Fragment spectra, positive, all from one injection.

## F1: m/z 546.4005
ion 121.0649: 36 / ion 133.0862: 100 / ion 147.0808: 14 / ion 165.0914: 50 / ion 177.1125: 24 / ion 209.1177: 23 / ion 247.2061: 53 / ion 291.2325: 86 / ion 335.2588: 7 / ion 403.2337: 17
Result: [M+NH4]+ of C29H52O8; a weak lead is CCCCCCCCCc1ccc(OCCOCCOCCOCCOCCOCCOCCO)cc1 or something close to it. Estimated probability 0.51. Retention 6.6 min.
Structure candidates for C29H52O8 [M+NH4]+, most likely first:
- CCCCCCCCCc1ccc(OCCOCCOCCOCCOCCOCCOCCO)cc1 (0.21)
- CCCCCCC(C)(C)c1ccc(OCCOCCOCCOCCOCCOCCOCCO)cc1 (0.17)
- none of these (0.62)
Peak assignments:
- 403.2337: C20H35O8+ loss of C9H21N
- 291.2325: C19H31O2+
- 247.2061: C17H27O+
- 209.1177: C12H17O3+
- 165.0914: C10H13O2+
- 147.0808: C10H11O+
- 121.0649: C8H9O+

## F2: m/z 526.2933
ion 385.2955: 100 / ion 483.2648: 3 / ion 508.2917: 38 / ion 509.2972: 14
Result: Ion formula C27H45NO7P+; adduct and structure open. A better scan would help confirm this. Retention 6.6 min.

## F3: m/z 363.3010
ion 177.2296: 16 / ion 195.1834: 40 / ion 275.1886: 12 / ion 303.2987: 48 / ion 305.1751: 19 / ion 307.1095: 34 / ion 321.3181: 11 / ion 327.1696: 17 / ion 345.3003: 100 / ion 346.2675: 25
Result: Ion formula probably C22H39N2O2+. A better scan would help confirm this. Much of the strong signal is not assigned to this ion. Retention 6.7 min.

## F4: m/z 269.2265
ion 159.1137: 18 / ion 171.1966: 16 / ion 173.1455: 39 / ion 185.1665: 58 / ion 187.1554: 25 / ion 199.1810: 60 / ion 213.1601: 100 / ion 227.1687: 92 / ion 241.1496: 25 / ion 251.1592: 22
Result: Ion formula probably C20H29+. A better scan would help confirm this. Much of the strong signal is not assigned to this ion. Retention 6.8 min.

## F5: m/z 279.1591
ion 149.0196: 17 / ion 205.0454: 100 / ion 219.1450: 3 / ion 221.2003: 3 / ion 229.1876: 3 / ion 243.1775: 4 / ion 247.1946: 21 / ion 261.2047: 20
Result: Ion formula C16H23O4+; adduct and structure open. A better scan would help confirm this. Much of the strong signal is not assigned to this ion. Retention 6.8 min.

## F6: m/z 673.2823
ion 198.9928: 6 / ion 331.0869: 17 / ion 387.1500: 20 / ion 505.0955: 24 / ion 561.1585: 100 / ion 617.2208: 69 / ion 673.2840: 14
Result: Neutral losses: C4H8 to 617.2208. Candidate ion formulas, none certain: C33H46NaO13+ 0.49. Retention 6.8 min.

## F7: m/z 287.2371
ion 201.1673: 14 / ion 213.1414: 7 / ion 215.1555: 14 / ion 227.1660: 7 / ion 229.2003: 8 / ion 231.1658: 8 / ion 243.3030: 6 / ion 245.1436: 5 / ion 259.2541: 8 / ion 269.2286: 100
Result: Ion formula C20H31O+; adduct and structure open. A better scan would help confirm this. Retention 6.9 min.

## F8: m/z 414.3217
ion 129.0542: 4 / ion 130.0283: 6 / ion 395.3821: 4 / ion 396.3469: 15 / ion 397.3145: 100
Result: Ion formula probably C23H44NO5+. A better scan would help confirm this. Much of the strong signal is not assigned to this ion. Retention 6.9 min.

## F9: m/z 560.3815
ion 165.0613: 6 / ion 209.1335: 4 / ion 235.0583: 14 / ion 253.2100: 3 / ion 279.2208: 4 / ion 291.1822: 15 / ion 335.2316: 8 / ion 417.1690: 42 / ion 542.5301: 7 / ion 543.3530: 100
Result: C29H54NO9+; most likely C29H50O9 as [M+NH4]+. No structure assigned. A better scan would help confirm this. Estimated probability 0.71. Retention 7.0 min.
Structure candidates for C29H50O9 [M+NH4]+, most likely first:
- CCCCCCCCCc1ccc(OCCOCCOCCOCCOCCOCCOCC(=O)O)cc1 (0.13)
- CCC(C)CCC(CC)c1ccc(OCCOCCOCCOCCOCCOCCOCC(=O)O)cc1 (0.04)
- none of these (0.83)
Peak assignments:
- 543.3530: C29H51O9+ loss of NH3
- 291.1822: C17H25NO3+•
- 209.1335: C16H17+

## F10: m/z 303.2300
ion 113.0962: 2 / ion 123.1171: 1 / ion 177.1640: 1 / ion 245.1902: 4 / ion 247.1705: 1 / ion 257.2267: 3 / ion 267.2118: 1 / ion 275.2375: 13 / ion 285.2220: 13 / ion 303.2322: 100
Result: Ion formula probably C20H31O2+. Estimated probability 0.80. Retention 7.1 min.
Peak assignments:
- 303.2322: precursor
- 285.2220: C20H29O+ loss of H2O
- 275.2375: C19H31O+ loss of CO
- 267.2118: C20H27+ loss of 2 H2O
- 257.2267: C19H29+ loss of CH2O2
- 247.1705: C16H23O2+ loss of C4H8
- 245.1902: C17H25O+ loss of C3H6O
- 177.1640: C13H21+ loss of C7H10O2
- 123.1171: C9H15+ loss of C11H16O2
- 113.0962: C7H13O+ loss of C13H18O

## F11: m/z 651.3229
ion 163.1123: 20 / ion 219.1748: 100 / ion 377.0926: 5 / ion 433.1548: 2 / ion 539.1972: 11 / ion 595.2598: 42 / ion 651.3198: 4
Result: Neutral losses: C4H8 to 595.2598. Candidate ion formulas, none certain: C30H51O15+ 0.87. If right, neutral C30H50O15, [M+H]+. If C30H51O15+: assigned ions: 595.2598 C26H43O15+, 539.1972 C22H35O15+, 377.0926 C11H21O14+, 219.1748 C15H23O+, 163.1123 C11H15O+. Retention 7.1 min.

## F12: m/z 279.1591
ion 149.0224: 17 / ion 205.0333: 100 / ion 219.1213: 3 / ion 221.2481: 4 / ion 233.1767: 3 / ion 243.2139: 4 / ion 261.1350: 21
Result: Ion formula C16H23O4+; adduct and structure open. A better scan would help confirm this. Much of the strong signal is not assigned to this ion. Retention 7.1 min.

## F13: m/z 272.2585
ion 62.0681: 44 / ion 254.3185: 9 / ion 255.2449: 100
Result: Ion formula C16H34NO2+; adduct and structure open. Much of the strong signal is not assigned to this ion. Retention 7.2 min.

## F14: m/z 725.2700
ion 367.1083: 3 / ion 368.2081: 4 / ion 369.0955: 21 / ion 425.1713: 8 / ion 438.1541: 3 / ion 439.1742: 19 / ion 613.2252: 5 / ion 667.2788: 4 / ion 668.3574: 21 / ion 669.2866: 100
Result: Candidate ion formulas, none certain: C36H47NaO12P+ 0.19. Retention 7.2 min.

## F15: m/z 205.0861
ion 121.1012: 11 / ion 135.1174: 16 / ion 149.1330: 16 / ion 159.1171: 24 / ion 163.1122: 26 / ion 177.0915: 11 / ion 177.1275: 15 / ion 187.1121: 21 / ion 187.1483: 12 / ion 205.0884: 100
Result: Ion formula probably C12H13O3+. A better scan would help confirm this. Retention 7.3 min.

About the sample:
Source: Homo sapiens
MS platform: LTQ Velos ETD
Clinical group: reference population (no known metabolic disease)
Material: cerebrospinal fluid
Method: lipidomics LC-MS/MS positive mode
Data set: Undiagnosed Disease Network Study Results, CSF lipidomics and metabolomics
